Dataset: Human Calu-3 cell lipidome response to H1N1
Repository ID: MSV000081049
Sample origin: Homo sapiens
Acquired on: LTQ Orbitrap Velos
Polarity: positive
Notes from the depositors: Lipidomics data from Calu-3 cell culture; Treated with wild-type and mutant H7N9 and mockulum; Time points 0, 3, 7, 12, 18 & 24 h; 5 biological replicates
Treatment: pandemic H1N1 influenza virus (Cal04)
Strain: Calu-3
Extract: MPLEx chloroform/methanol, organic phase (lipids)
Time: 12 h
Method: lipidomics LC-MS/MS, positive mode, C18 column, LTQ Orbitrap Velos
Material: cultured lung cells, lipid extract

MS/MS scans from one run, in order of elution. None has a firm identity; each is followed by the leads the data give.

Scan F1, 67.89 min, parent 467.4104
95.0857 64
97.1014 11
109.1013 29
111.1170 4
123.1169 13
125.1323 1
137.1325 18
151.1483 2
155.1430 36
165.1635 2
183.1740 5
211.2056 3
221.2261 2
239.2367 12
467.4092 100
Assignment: Tentative composition C29H55O4+. Likely class: Glycerolipids.
Assigned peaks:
467.4092: C29H55O4+ (precursor)
239.2367: C16H31O+
211.2056: C14H27O+
183.1740: C12H23O+
155.1430: C10H19O+
137.1325: C10H17+
123.1169: C9H15+
111.1170: C8H15+
109.1013: C8H13+
97.1014: C7H13+
95.0857: C7H11+

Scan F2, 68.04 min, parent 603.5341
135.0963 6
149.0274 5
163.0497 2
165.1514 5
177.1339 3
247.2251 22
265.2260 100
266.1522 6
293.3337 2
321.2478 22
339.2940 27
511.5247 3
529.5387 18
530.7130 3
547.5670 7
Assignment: Ion formula C39H71O4+; adduct and structure open. A better scan would help confirm this.

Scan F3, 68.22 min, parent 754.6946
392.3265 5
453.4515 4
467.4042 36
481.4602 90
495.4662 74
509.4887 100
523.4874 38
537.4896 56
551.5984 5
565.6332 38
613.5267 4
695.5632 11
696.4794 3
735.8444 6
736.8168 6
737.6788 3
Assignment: Tentative composition C46H92NO6+.

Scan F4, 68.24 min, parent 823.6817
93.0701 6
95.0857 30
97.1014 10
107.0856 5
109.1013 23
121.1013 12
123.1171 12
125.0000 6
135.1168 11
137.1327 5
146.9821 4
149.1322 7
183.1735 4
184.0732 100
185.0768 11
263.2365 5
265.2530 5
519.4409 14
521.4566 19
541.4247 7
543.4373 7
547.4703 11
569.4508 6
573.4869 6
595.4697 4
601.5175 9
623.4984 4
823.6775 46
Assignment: Low-mass fragments fit 149.1322 C11H17+, 137.1327 C10H17+, 135.1168 C10H15+, 123.1171 C9H15+, 121.1013 C9H13+, 109.1013 C8H13+, 107.0856 C8H11+, 97.1014 C7H13+, 95.0857 C7H11+, 93.0701 C7H9+. Formula: undetermined. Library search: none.

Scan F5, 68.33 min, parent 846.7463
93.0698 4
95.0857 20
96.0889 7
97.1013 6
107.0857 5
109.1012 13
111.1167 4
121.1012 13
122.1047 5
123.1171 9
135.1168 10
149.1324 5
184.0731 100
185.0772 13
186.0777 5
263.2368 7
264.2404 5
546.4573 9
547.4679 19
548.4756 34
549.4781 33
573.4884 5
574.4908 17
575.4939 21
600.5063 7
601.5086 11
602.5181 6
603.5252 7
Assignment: Low-mass fragments fit 135.1168 C10H15+, 123.1171 C9H15+, 121.1012 C9H13+, 109.1012 C8H13+, 97.1013 C7H13+, 95.0857 C7H11+. Formula: undetermined. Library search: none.

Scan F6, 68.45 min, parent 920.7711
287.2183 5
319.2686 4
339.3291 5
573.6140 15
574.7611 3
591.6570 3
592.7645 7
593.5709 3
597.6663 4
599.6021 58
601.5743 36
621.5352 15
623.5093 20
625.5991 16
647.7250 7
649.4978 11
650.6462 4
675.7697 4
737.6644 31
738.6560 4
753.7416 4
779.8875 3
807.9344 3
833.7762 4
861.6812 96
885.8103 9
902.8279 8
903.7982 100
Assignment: Tentative composition C59H102NO6+.

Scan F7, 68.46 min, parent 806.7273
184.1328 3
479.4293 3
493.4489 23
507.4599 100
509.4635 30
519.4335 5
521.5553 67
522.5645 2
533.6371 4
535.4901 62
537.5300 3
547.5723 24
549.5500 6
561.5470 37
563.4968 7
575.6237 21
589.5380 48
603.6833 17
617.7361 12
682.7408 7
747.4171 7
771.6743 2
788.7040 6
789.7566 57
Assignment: Ion formula C50H96NO6+; adduct and structure open. A better scan would help confirm this.

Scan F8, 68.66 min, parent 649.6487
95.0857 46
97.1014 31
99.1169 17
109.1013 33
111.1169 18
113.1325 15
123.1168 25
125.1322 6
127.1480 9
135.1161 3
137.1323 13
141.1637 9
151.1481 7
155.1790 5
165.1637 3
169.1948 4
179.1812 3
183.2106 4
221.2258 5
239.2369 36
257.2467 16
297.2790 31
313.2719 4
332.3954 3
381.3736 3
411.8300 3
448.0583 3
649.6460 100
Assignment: Ranked ion formulas (unconfirmed): C43H85O3+ (98% of fragment height). Top candidate: [M+H]+ of C43H84O3. Under C43H85O3+: fragments: 381.3736 C25H49O2+, 297.2790 C19H37O2+, 257.2467 C16H33O2+, 239.2369 C16H31O+, 221.2258 C16H29+, 183.2106 C13H27+, 169.1948 C12H25+, 165.1637 C12H21+, 155.1790 C11H23+, 151.1481 C11H19+, 141.1637 C10H21+, 137.1323 C10H17+, 135.1161 C10H15+, 127.1480 C9H19+, 125.1322 C9H17+, 123.1168 C9H15+, 113.1325 C8H17+, 111.1169 C8H15+, 109.1013 C8H13+, 99.1169 C7H15+, 97.1014 C7H13+, 95.0857 C7H11+. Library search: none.
